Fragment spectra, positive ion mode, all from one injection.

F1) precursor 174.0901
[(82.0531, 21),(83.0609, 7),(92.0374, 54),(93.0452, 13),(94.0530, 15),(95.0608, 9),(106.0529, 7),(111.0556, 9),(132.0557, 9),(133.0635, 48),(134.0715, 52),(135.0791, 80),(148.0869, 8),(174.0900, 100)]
Small ions: 134.0715 C7H8N3+, 132.0557 C7H6N3+. No confident formula. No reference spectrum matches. RT = 6.6 min

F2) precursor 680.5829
[(81.0704, 14) C6H9+,(83.0861, 13) C6H11+,(95.0859, 17) C7H11+,(97.1015, 10) C7H13+,(109.1014, 10) C8H13+,(121.1013, 11),(135.1186, 9),(149.1325, 5) C11H17+,(247.2420, 4) C18H31+,(265.2523, 11) C18H33O+,(381.2995, 100) C23H41O4+,(382.3029, 29),(603.5349, 13) C39H71O4+ (C2H7NO2 lost),(604.5383, 7)]
C41H78NO6+; most likely C41H74O6 as [M+NH4]+. No structure assigned. Confidence 0.98. RT = 6.6 min

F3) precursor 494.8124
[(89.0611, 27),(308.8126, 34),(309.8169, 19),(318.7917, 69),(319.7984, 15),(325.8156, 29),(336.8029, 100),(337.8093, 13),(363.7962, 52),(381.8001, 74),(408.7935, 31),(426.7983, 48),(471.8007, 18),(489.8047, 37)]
Likely inorganic or metal-containing ion. Confidence 0.80. RT = 6.7 min

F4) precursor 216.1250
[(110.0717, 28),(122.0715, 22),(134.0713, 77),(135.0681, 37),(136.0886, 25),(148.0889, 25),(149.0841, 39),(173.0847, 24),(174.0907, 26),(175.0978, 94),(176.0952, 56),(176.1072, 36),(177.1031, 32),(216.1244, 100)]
Small ions: 134.0713 C7H8N3+, 122.0715 C6H8N3+, 110.0717 C5H8N3+. No confident formula. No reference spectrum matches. RT = 6.7 min

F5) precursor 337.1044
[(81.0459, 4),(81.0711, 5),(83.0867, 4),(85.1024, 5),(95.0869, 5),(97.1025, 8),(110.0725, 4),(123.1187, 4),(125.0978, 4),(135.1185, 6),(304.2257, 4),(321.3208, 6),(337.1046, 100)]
Ion formula probably C18H18NaO5+. A better scan would help confirm this. RT = 6.7 min

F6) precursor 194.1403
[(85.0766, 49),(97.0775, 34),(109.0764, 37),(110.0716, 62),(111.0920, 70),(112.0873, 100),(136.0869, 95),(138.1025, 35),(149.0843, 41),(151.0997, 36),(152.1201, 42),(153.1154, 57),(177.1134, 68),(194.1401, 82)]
Ion formula C9H16N5+; adduct and structure open. RT = 6.7 min

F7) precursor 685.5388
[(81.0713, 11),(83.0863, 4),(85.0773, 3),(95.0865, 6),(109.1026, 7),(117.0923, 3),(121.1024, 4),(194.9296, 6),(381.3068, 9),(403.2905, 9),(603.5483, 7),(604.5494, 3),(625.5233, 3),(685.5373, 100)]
Ion formula probably C41H74NaO6+. This ion alone may not settle the call. RT = 6.7 min

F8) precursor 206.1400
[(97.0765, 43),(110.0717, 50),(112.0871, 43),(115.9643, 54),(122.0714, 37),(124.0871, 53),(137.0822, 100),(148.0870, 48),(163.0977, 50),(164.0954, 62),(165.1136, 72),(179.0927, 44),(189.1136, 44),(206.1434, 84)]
Mass differences fit NH3 to 189.1136. Small ions: 165.1136 C8H13N4+, 163.0977 C8H11N4+, 148.0870 C8H10N3+, 137.0822 C6H9N4+, 124.0871 C6H10N3+, 122.0714 C6H8N3+, 112.0871 C5H10N3+, 110.0717 C5H8N3+, 97.0765 C5H9N2+. No confident formula. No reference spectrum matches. RT = 6.7 min

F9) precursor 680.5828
[(81.0704, 13) C6H9+,(83.0861, 11) C6H11+,(93.0703, 4) C7H9+,(95.0860, 14) C7H11+,(97.1016, 9) C7H13+,(109.1015, 9) C8H13+,(121.1013, 9),(135.1168, 9) C10H15+,(149.1324, 4) C11H17+,(265.2524, 10) C18H33O+,(381.2996, 100) C23H41O4+,(382.3030, 29),(603.5343, 14) C39H71O4+ (C2H7NO2 lost),(604.5371, 7)]
C41H78NO6+; most likely C41H74O6 as [M+NH4]+. No structure assigned. Likely class: Glycerolipids. Confidence 0.99. RT = 6.7 min

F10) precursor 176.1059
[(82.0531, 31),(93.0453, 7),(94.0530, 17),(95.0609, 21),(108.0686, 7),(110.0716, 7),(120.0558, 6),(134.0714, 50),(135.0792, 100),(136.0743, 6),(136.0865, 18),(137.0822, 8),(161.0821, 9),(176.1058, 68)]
Small ions: 161.0821 C8H9N4+, 137.0822 C6H9N4+, 136.0865 C7H10N3+, 134.0714 C7H8N3+, 120.0558 C6H6N3+, 110.0716 C5H8N3+. No confident formula. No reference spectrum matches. RT = 6.7 min

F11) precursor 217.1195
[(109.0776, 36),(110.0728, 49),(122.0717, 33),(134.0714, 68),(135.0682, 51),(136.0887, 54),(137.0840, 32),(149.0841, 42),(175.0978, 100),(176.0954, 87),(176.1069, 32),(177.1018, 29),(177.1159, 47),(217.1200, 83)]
Ion formula probably C10H13N6+. A better scan would help confirm this. RT = 6.8 min

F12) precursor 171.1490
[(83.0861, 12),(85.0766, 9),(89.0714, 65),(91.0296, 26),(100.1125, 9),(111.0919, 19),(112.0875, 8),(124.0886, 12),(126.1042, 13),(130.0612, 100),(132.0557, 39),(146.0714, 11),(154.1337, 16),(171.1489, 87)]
Ion formula probably C9H19N2O+. A better scan would help confirm this. RT = 6.8 min

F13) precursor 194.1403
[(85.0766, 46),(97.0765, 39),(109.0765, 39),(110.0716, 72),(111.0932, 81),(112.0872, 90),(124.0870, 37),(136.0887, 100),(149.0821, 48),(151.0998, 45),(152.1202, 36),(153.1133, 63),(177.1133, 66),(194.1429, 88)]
Mass differences fit NH3 to 177.1133, C2H7N to 149.0821. Small ions: 153.1133 C7H13N4+, 149.0821 C7H9N4+, 124.0870 C6H10N3+, 112.0872 C5H10N3+, 110.0716 C5H8N3+, 109.0765 C6H9N2+, 97.0765 C5H9N2+, 85.0766 C4H9N2+. No confident formula. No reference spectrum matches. RT = 6.8 min

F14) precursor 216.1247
[(107.0618, 21),(110.0716, 25) C5H8N3+,(122.0717, 23) C6H8N3+ (C5H6N2 lost),(134.0714, 79) C7H8N3+ (C4H6N2 lost),(135.0679, 35),(136.0885, 22),(148.0866, 24) C8H10N3+ (C3H4N2 lost),(149.0820, 34) C7H9N4+ (C4H5N lost),(173.0820, 32) C9H9N4+ (C2H5N lost),(175.0977, 100) C9H11N4+ (C2H3N lost),(176.0951, 48),(176.1076, 33),(177.1029, 32),(216.1246, 85) C11H14N5+ precursor]
Ion formula probably C11H14N5+. This spectrum alone may not be enough to confirm it. Confidence 0.74. RT = 6.8 min

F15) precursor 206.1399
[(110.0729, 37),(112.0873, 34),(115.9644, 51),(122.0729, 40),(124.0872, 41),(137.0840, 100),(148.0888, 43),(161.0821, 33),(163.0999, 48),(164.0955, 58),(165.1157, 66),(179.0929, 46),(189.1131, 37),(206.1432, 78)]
Mass differences fit NH3 to 189.1131, C2H7N to 161.0821. Small ions: 161.0821 C8H9N4+, 124.0872 C6H10N3+, 112.0873 C5H10N3+. No confident formula. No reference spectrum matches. RT = 6.8 min

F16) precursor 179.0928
[(95.0608, 24) C5H7N2+ (C3H4N2O lost),(96.0560, 6) C4H6N3+ (C4H5NO lost),(97.0765, 8) C5H9N2+ (C3H2N2O lost),(110.0716, 14) C5H8N3+ (C3H3NO lost),(112.0873, 9) C5H10N3+ (C3HNO lost),(116.9722, 8),(120.0558, 7) C6H6N3+ (C2H5NO lost),(122.0714, 8) C6H8N3+ (C2H3NO lost),(136.0869, 13) C7H10N3+ (HNCO lost),(137.0821, 100) C6H9N4+ (C2H2O lost),(138.0865, 7),(138.1023, 13),(139.0977, 7),(179.0927, 19) C8H11N4O+ precursor]
C8H11N4O+; most likely C8H10N4O as [M+H]+. No structure assigned. Confidence 0.84. RT = 6.8 min

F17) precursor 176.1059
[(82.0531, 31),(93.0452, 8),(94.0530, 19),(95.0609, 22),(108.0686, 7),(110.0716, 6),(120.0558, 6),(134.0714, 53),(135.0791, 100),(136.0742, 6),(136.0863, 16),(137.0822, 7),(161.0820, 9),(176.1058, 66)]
Small ions: 161.0820 C8H9N4+, 137.0822 C6H9N4+, 134.0714 C7H8N3+, 120.0558 C6H6N3+, 110.0716 C5H8N3+. No confident formula. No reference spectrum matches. RT = 6.8 min

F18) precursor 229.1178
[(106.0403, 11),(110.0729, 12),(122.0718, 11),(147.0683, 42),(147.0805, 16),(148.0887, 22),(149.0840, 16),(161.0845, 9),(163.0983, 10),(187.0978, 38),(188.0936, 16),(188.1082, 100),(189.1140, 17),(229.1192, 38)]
Small ions: 163.0983 C8H11N4+, 122.0718 C6H8N3+, 106.0403 C5H4N3+. No confident formula. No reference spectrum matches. RT = 6.9 min

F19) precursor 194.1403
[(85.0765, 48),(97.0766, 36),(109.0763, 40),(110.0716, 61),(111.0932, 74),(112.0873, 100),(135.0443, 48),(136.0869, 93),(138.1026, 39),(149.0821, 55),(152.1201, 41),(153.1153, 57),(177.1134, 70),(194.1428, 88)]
Mass differences fit NH3 to 177.1134, C2H7N to 149.0821. Small ions: 149.0821 C7H9N4+, 138.1026 C7H12N3+, 136.0869 C7H10N3+, 112.0873 C5H10N3+, 110.0716 C5H8N3+, 109.0763 C6H9N2+, 97.0766 C5H9N2+, 85.0765 C4H9N2+. No confident formula. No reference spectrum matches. RT = 6.9 min

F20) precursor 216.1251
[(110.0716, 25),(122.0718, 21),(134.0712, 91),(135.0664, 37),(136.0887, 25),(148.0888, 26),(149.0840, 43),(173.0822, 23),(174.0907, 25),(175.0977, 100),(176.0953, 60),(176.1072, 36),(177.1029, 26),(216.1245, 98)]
Ion formula probably C11H14N5+. A better scan would help confirm this. RT = 6.9 min

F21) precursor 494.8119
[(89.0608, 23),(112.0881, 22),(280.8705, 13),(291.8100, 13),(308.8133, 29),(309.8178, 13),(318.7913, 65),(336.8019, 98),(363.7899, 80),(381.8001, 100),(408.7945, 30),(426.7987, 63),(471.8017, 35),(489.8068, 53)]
Likely inorganic or metal-containing ion. Confidence 0.80. RT = 6.9 min

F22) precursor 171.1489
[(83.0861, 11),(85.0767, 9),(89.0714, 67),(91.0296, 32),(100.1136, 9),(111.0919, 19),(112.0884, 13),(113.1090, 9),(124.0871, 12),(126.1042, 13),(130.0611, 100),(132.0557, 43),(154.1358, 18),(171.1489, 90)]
Ion formula probably C9H19N2O+. A better scan would help confirm this. RT = 6.9 min

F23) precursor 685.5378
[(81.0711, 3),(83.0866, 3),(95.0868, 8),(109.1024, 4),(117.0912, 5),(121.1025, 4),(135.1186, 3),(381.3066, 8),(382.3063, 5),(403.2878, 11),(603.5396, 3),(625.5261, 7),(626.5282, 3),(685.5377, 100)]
Ion formula C41H74NaO6+; adduct and structure open. This ion alone may not settle the call. RT = 6.9 min

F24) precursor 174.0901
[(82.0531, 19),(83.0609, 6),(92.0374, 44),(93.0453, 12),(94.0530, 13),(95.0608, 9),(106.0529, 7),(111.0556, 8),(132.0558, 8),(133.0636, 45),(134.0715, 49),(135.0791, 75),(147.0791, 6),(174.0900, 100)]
Small ions: 134.0715 C7H8N3+, 132.0558 C7H6N3+. No confident formula. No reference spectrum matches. RT = 6.9 min

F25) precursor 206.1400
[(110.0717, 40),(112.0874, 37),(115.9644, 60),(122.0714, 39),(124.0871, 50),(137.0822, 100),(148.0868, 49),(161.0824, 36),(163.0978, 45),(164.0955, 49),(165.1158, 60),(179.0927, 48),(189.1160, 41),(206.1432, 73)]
Mass differences fit C2H7N to 161.0824. Small ions: 163.0978 C8H11N4+, 161.0824 C8H9N4+, 148.0868 C8H10N3+, 137.0822 C6H9N4+, 124.0871 C6H10N3+, 122.0714 C6H8N3+, 112.0874 C5H10N3+, 110.0717 C5H8N3+. No confident formula. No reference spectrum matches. RT = 6.9 min

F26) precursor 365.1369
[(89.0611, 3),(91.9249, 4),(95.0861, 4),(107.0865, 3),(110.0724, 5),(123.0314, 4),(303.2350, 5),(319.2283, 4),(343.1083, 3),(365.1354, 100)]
Ion formula probably C20H22NaO5+. This ion alone may not settle the call. RT = 6.9 min

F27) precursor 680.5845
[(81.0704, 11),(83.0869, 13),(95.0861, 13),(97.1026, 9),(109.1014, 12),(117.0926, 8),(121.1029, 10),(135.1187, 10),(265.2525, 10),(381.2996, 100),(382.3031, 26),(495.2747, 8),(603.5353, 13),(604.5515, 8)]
Small ions: 109.1014 C8H13+, 95.0861 C7H11+, 81.0704 C6H9+. Candidate ion formulas, none certain: C41H78NO6+ (46% of fragment height). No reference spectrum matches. RT = 6.9 min

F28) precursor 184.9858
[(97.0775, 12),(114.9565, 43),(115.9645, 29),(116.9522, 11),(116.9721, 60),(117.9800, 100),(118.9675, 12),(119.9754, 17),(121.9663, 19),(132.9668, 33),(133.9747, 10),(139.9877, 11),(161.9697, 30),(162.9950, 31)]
Likely inorganic or metal-containing ion. Confidence 0.80. RT = 7.0 min

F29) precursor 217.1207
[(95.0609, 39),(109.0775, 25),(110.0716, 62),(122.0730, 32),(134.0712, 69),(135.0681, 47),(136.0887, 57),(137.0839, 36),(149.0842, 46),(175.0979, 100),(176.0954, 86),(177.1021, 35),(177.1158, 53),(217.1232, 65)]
Small ions: 134.0712 C7H8N3+, 110.0716 C5H8N3+, 95.0609 C5H7N2+. No confident formula. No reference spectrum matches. RT = 7.0 min

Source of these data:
Listed for the study as a whole: Homo sapiens, environmental samples
Acquired on: Orbitrap (Q-Exactive)
Study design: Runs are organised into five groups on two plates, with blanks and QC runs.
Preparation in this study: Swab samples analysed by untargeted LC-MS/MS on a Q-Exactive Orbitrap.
Sample metadata: material: swab
Accession: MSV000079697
